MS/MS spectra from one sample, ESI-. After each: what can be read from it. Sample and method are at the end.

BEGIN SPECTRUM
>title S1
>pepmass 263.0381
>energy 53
- 68.9959/100 CF3-
- 91.9902/19
- 68.9924/13
- 107.9685/9
END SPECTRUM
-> Best ion formula, uncertain: C7H10F3O7-. Another ion of the same compound would help confirm this. tR 4.6 min.

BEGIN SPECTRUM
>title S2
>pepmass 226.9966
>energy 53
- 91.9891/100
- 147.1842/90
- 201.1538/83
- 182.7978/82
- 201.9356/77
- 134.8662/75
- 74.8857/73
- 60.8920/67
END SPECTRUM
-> Likely inorganic or metal-containing ion. tR 4.6 min.

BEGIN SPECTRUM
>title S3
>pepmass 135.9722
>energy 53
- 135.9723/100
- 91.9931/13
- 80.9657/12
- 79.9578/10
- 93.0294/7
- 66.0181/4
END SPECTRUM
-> Likely inorganic or metal-containing ion. A better scan would help confirm this. tR 4.8 min.

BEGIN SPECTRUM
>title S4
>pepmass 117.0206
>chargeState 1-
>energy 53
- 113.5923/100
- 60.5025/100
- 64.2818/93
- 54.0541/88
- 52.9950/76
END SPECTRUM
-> Best ion formula, uncertain: C5HN4-. Another ion of the same compound would help confirm this. Much of the strong signal is not assigned to this ion. tR 4.5 min.

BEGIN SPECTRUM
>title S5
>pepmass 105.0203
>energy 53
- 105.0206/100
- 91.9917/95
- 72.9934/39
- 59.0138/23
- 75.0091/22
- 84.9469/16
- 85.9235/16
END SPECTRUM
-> Neutral losses: CH2O to 75.0091, CH4O to 72.9934, CH2O2 to 59.0138. Low-mass fragments fit 75.0091 C2H3O3-, 72.9934 C2HO3-, 59.0138 C2H3O2-. No confident formula. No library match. tR 4.6 min.

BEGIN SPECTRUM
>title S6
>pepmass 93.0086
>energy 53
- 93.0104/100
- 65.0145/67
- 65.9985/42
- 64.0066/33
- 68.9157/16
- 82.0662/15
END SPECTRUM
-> Neutral losses: HCN to 65.9985, CO to 65.0145. No confident formula. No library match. tR 4.7 min.

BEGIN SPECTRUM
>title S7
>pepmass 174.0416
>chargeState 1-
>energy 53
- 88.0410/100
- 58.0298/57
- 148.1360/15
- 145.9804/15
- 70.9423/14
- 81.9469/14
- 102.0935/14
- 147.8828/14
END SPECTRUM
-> Neutral losses: C3H2O3 to 88.0410. Low-mass fragments fit 58.0298 C2H4NO-. No confident formula. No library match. tR 4.4 min.

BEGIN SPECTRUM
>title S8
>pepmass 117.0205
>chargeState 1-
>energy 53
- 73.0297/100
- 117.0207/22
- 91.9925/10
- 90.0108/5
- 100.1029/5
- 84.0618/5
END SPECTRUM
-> Best ion formula, uncertain: C5HN4-. Another ion of the same compound would help confirm this. tR 4.6 min.

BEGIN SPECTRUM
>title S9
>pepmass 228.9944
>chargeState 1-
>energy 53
- 68.9958/100 CF3-
- 112.9870/32
- 182.9895/9 C3HF6O2- (loss of CH2O2)
END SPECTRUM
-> Ion formula C4H3F6O4-; adduct and structure open. Likely class: Organooxygen compounds. tR 4.7 min.

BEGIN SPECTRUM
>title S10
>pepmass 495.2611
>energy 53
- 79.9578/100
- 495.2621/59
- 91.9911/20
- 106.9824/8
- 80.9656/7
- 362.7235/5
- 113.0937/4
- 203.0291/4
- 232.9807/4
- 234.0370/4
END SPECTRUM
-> Ion C26H40NO6S-, likely [M-H]- of C26H41NO6S; structure open. Likely class: Steroids and steroid derivatives. The selected precursor is its M+1 isotope peak. tR 4.4 min.

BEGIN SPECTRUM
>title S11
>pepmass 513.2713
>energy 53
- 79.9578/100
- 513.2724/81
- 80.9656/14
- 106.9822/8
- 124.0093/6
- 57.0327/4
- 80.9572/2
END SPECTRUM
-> Ion C26H42NO7S-, likely [M-H]- of C26H43NO7S; structure open. Likely class: Steroids and steroid derivatives. The selected precursor is its M+1 isotope peak. tR 4.8 min.

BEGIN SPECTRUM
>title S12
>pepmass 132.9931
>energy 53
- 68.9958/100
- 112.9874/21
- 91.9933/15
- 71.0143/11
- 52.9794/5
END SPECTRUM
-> Low-mass fragments fit 71.0143 C3H3O2-. No confident formula. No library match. The spectrum may be mixed. tR 4.8 min.

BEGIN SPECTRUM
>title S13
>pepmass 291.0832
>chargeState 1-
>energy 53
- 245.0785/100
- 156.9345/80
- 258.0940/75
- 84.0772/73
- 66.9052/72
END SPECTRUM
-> Best ion formula, uncertain: C10H15N2O8-. Much of the strong signal is not assigned to this ion. tR 4.8 min.

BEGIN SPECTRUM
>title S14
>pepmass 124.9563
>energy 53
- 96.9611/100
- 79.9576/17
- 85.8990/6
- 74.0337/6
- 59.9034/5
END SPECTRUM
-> Likely inorganic or metal-containing ion. tR 4.7 min.

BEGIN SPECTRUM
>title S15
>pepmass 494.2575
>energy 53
- 79.9577/100
- 494.2579/63 precursor
- 106.9822/11
- 80.9656/9 HO3S-
- 91.9916/8
- 124.0086/4
- 93.9738/3
- 131.0492/3
END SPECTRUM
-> Ion C26H40NO6S-, likely [M-H]- of C26H41NO6S; structure open. Likely class: Steroids and steroid derivatives. tR 4.4 min.
Ranked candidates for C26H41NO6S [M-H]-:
  CC(=CCC(=O)NCCS(=O)(=O)O)C1CCC2C3C(O)CC4CC(=O)CCC4(C)C3CCC12C, p=6%
  CC(CCC(=O)NCCS(=O)(=O)O)C1CCC2C3C=CC4CC(=O)CCC4(C)C3CC(O)C12C (in silico), p=4%
  none of these, p=90%

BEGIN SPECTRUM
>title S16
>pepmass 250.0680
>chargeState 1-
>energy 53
- 61.9883/100
- 231.3532/6
- 58.0299/5 C2H4NO-
- 128.1038/5
- 85.4368/5
- 103.2201/5
- 52.1433/5
END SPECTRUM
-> Best ion formula, uncertain: C7H12N3O7-. tR 4.8 min.

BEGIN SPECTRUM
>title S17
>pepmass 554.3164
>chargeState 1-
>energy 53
- 79.9577/100
- 554.3170/77 precursor
- 80.9655/12 HO3S-
- 106.9822/8
- 93.9739/3
- 91.9899/2
- 124.0086/2
END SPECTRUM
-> Ion C29H48NO7S-, likely [M-H]- of C29H49NO7S; structure open. Likely class: Steroids and steroid derivatives. A better scan would help confirm this. tR 4.5 min.

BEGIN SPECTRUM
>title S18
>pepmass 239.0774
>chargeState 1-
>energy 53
- 89.0252/100 C3H5O3-
- 100.5751/18
- 179.0177/17
END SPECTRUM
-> Best ion formula, uncertain: C8H15O8-. A better scan would help confirm this. tR 4.7 min.

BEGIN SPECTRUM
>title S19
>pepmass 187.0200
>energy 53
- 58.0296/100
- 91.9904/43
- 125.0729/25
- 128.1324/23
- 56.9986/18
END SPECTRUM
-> Low-mass fragments fit 58.0296 C2H4NO-, 56.9986 C2HO2-. No confident formula. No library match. tR 4.6 min.

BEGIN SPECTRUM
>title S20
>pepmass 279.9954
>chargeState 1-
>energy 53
- 79.9577/100
- 120.0467/57
- 200.0033/44 C7H6NO4S- (loss of CH4O2S)
- 91.9884/34
- 92.0514/34 C6H6N-
- 279.9962/28 precursor
- 63.9627/21
- 91.9947/19
- 160.1629/9
- 209.1147/9
- 277.0976/8
- 250.9076/8
- 78.9863/7 CH3O2S-
END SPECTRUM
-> Best ion formula, uncertain: C8H10NO6S2-. tR 4.5 min.

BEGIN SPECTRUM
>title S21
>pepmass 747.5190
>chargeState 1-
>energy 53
- 78.9595/100 O3P-
- 747.5201/38 precursor
- 281.2484/23 C18H33O2-
- 91.9915/20
- 255.2338/11 C16H31O2-
- 624.2527/4
- 319.7235/4
- 455.8513/3
- 517.7866/3
- 333.9142/3
END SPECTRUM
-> Probably PA 36:1, C39H75O8P, as [M+HCOO]-. A better scan would help confirm this. tR 4.5 min.

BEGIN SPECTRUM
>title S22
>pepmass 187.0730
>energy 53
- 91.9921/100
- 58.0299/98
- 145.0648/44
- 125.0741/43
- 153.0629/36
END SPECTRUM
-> Best ion formula, uncertain: C7H11N2O4-. A better scan would help confirm this. Much of the strong signal is not assigned to this ion. The spectrum may be mixed. tR 4.6 min.

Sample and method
Mass spectrometer: Thermo Q Exactive Orbitrap
Run type: pooled QC
This injection: chromatography: HILIC; Merck SeQuant ZIC-HILIC (150 x 2.1 mm, 5 µm); sample source: Quality Control; treatment group: Quality Control
Project: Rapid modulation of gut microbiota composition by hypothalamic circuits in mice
